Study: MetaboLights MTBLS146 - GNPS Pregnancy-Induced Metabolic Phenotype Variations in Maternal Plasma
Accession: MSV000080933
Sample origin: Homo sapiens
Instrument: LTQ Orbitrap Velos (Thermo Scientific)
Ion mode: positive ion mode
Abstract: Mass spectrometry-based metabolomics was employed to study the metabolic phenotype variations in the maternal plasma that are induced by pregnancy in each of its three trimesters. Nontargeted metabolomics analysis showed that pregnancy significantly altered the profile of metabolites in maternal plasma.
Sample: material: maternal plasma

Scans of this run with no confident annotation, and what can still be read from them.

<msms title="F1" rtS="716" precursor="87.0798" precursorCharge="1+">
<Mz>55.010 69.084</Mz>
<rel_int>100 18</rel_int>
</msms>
Ion formula probably C5H11O+. A better scan would help confirm this. Much of the strong signal is not assigned to this ion.

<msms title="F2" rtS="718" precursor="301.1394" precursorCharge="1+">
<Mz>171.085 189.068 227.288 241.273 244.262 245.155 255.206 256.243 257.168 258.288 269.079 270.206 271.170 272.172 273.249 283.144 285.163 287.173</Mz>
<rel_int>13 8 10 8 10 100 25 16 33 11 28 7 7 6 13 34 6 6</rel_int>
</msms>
The ion is C16H22NaO4+. This ion alone may not settle the call. Much of the strong signal is not assigned to this ion.

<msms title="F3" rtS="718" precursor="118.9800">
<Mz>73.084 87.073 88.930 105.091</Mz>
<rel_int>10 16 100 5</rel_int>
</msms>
Likely inorganic or metal-containing ion. A better scan would help confirm this. Confidence 0.78.

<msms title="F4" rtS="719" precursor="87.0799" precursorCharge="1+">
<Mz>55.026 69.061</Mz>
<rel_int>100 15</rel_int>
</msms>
The ion is C5H11O+. A better scan would help confirm this. Much of the strong signal is not assigned to this ion.

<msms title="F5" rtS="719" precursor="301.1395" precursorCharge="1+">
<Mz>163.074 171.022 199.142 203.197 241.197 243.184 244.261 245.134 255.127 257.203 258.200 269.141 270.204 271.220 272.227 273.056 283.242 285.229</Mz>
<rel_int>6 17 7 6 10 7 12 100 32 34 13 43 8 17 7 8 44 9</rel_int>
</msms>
Ion formula probably C16H22NaO4+. This ion alone may not settle the call. Much of the strong signal is not assigned to this ion.

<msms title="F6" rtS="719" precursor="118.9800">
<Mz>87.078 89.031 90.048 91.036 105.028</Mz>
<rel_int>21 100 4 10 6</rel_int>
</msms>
Likely inorganic or metal-containing ion. A better scan would help confirm this. Confidence 0.78.

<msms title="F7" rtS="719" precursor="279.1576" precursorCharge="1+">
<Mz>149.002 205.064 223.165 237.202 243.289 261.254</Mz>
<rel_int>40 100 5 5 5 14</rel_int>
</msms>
The ion is C16H23O4+. A better scan would help confirm this. Much of the strong signal is not assigned to this ion.

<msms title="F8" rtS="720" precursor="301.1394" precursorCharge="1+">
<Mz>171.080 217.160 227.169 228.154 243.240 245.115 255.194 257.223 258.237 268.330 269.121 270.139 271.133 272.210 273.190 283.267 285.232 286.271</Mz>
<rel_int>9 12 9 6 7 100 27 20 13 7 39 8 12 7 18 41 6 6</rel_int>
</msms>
Ion formula probably C16H22NaO4+. This ion alone may not settle the call. Much of the strong signal is not assigned to this ion.

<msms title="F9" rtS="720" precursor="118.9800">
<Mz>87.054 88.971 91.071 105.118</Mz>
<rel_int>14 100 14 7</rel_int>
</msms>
Likely inorganic or metal-containing ion. A better scan would help confirm this. Confidence 0.78.

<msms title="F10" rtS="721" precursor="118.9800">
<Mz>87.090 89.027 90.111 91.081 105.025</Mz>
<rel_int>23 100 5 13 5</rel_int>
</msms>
Likely inorganic or metal-containing ion. A better scan would help confirm this. Confidence 0.78.

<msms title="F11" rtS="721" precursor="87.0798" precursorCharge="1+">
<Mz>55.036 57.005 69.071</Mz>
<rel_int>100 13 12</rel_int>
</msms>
The ion is C5H11O+. A better scan would help confirm this. Much of the strong signal is not assigned to this ion.

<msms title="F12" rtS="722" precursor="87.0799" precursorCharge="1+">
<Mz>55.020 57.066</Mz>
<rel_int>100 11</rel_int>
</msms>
Ion formula probably C5H11O+. A better scan would help confirm this. Much of the strong signal is not assigned to this ion.

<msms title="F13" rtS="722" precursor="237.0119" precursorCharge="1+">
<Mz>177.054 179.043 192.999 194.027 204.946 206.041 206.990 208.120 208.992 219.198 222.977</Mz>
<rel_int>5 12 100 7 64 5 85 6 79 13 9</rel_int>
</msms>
Likely inorganic or metal-containing ion. A better scan would help confirm this. Confidence 0.78.

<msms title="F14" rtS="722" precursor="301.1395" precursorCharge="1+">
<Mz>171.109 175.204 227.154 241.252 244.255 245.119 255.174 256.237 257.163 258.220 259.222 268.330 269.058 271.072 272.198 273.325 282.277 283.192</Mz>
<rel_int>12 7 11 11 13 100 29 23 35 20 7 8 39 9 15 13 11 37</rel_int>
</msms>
Ion formula probably C16H22NaO4+. This ion alone may not settle the call. Much of the strong signal is not assigned to this ion.

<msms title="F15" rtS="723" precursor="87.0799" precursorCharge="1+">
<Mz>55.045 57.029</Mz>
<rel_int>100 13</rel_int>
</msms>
Ion formula probably C5H11O+. A better scan would help confirm this. Much of the strong signal is not assigned to this ion.

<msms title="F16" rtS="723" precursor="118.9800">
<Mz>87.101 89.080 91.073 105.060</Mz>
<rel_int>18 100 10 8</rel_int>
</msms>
Likely inorganic or metal-containing ion. A better scan would help confirm this. Confidence 0.78.

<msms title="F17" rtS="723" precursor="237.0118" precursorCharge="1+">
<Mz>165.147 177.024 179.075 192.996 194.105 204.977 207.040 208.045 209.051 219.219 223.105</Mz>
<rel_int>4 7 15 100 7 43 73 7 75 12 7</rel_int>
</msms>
Likely inorganic or metal-containing ion. A better scan would help confirm this. Confidence 0.72.

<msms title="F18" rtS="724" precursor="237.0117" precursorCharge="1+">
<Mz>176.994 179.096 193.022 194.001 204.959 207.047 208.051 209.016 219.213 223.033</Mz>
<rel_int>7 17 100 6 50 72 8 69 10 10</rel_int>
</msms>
Likely inorganic or metal-containing ion. A better scan would help confirm this. Confidence 0.78.

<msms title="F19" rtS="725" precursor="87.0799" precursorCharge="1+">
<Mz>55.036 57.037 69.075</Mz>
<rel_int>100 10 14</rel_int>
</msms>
Ion formula probably C5H11O+. A better scan would help confirm this. Much of the strong signal is not assigned to this ion.

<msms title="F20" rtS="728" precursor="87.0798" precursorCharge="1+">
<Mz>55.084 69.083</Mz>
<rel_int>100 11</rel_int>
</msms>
Ion formula probably C5H11O+. A better scan would help confirm this. Much of the strong signal is not assigned to this ion.

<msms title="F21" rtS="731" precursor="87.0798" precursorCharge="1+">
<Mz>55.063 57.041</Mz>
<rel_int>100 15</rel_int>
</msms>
Ion formula probably C5H11O+. A better scan would help confirm this. Much of the strong signal is not assigned to this ion.

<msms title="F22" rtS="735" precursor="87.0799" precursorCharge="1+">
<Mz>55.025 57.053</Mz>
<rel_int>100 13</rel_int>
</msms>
Ion formula probably C5H11O+. A better scan would help confirm this. Much of the strong signal is not assigned to this ion.

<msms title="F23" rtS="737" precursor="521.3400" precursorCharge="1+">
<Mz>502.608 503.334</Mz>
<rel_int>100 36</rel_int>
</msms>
Ion formula probably C26H51NO7P+. The selected precursor is its M+1 isotope peak.

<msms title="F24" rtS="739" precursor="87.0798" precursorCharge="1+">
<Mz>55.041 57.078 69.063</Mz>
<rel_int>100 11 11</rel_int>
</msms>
Ion formula probably C5H11O+. A better scan would help confirm this. Much of the strong signal is not assigned to this ion.

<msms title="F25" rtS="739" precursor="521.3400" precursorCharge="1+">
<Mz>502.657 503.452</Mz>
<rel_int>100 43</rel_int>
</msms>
Ion formula probably C26H51NO7P+. The selected precursor is its M+1 isotope peak.
